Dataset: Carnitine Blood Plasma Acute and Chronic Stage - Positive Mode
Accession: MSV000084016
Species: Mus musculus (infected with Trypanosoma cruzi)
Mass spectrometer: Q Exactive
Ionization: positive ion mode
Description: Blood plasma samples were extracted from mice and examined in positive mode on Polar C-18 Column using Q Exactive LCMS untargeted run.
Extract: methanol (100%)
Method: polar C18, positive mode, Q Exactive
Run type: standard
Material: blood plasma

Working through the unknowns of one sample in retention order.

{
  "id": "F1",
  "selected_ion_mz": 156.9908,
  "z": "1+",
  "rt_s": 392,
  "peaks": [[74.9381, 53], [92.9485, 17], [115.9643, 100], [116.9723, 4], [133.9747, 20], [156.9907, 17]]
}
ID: Reads as inorganic or metal-containing ion.

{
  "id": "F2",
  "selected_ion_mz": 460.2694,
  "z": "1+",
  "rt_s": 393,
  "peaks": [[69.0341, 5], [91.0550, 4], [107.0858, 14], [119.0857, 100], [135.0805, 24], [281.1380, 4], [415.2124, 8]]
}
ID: Tentative formulas, best first: C26H38NO6+, score 0.85. If C26H38NO6+: fragments: 415.2124 C24H31O6+, 135.0805 C9H11O+, 119.0857 C9H11+, 107.0858 C8H11+, 91.0550 C7H7+, 69.0341 C4H5O+. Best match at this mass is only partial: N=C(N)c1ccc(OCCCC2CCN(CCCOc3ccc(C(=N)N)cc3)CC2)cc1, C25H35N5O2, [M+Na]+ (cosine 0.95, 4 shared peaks).

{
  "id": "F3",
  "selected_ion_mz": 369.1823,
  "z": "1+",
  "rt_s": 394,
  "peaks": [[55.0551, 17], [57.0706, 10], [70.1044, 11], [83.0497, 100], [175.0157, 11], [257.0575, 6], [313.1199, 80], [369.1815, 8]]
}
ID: Losses from the precursor: C4H8 to 313.1199. Tentative formulas, best first: C19H30O5P+, score 0.59; C24H26NaO2+, score 0.13. If right, neutral C19H29O5P, [M+H]+. If C19H30O5P+: main product ions: 313.1199 C15H22O5P+, 257.0575 C11H14O5P+, 175.0157 C6H8O4P+, 83.0497 C5H7O+, 57.0706 C4H9+, 55.0551 C4H7+.

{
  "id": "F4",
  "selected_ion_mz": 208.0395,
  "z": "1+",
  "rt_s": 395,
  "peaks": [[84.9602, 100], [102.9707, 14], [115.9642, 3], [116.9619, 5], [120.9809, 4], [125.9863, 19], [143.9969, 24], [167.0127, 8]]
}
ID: Likely calcium adduct ion: CaC7H10N3O2+.

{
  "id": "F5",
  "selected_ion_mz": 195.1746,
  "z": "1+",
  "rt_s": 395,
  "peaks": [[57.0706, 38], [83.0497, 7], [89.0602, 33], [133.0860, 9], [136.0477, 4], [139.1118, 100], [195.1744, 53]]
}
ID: Ion C13H23O+, likely [M+H]+ of C13H22O; structure open.
Peak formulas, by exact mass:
- 57.0706: C4H9+
- 83.0497: C5H7O+
- 139.1118: C9H15O+ (loss of C4H8)
- 195.1744: precursor

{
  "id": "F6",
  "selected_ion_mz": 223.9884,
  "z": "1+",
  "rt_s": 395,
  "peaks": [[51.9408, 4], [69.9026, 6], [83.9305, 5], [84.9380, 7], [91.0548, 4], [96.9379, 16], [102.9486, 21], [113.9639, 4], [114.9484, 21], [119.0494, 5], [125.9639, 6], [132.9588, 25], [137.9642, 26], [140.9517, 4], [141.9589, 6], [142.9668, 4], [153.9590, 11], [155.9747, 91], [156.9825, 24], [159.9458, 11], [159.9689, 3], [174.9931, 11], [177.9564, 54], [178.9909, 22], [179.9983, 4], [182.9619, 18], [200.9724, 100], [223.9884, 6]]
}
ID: Reads as inorganic or metal-containing ion.

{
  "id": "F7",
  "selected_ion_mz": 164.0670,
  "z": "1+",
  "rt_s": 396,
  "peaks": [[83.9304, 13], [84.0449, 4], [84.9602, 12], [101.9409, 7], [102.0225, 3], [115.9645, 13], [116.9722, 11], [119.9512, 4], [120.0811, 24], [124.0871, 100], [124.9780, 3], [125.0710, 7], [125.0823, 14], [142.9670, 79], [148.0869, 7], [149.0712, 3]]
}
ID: Fragments with one fitting formula: 125.0823 C5H9N4+.

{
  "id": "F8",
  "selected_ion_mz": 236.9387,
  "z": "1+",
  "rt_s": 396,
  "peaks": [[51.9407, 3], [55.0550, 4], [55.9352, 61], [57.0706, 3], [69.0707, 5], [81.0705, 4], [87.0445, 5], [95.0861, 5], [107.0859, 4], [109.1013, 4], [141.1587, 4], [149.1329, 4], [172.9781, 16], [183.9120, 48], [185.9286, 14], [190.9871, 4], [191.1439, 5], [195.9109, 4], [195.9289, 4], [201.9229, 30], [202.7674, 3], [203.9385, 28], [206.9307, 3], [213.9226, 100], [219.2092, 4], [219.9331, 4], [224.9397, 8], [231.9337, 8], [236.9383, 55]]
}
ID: Reads as inorganic or metal-containing ion.

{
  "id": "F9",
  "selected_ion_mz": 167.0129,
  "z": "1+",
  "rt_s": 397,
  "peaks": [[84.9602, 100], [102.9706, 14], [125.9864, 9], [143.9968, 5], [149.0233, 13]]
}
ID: Reads as inorganic or metal-containing ion.

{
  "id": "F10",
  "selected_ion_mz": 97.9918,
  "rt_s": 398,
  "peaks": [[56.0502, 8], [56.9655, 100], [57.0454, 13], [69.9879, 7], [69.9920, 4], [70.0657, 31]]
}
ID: Reads as inorganic or metal-containing ion. This scan alone may not settle the call.

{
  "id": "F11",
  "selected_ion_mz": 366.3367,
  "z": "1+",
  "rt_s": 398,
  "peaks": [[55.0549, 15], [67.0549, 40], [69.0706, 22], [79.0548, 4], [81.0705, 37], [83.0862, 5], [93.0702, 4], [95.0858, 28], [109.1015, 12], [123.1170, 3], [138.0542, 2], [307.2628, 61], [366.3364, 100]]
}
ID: A weak lead: FA 18:2 ester of choline, C23H44NO2, [M]+.
Peak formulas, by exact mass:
- 55.0549: C4H7+
- 67.0549: C5H7+
- 69.0706: C5H9+
- 79.0548: C6H7+
- 81.0705: C6H9+
- 83.0862: C6H11+
- 93.0702: C7H9+
- 95.0858: C7H11+
- 109.1015: C8H13+
- 123.1170: C9H15+
- 307.2628: C20H35O2+ (loss of C3H9N)
- 366.3364: precursor

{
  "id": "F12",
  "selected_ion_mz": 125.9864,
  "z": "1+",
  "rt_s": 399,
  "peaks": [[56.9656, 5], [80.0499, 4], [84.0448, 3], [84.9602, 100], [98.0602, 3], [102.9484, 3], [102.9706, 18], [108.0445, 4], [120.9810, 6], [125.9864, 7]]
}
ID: Likely calcium adduct ion: CaC3H4NO2+.

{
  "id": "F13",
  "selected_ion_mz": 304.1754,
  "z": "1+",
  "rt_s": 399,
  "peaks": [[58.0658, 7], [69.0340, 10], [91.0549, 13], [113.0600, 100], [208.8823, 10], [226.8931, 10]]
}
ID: Likely C=C(C)C(=O)OCCOCCOCCOC(=O)C(=C)C (C14H22O6, [M+NH4]+).
Peak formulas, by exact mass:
- 69.0340: C4H5O+ (*C(=O)C(=C)C)
- 91.0549: C7H7+
- 113.0600: C6H9O2+ (*CCOC(=O)C(=C)C)
Structure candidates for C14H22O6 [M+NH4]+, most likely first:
- C=C(C)C(=O)OCCOCCOCCOC(=O)C(=C)C, p=0.73
- other, p=0.27

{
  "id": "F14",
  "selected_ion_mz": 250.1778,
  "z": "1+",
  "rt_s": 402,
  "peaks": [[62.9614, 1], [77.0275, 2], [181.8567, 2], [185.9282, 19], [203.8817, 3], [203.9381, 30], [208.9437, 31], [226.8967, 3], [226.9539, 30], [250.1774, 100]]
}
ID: Reads as inorganic or metal-containing ion.

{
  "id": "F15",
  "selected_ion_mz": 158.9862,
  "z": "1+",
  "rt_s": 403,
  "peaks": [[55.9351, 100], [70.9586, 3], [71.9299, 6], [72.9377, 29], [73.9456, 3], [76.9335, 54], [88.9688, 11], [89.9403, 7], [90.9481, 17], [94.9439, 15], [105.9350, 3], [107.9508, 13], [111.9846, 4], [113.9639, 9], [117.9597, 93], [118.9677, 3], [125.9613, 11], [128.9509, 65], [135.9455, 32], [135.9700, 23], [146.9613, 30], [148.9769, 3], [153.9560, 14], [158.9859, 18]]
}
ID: Reads as inorganic or metal-containing ion.

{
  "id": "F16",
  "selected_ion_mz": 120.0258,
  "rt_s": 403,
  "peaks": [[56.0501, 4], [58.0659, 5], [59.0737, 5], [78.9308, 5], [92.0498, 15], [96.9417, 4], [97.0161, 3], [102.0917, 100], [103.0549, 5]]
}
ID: No confident match or formula.
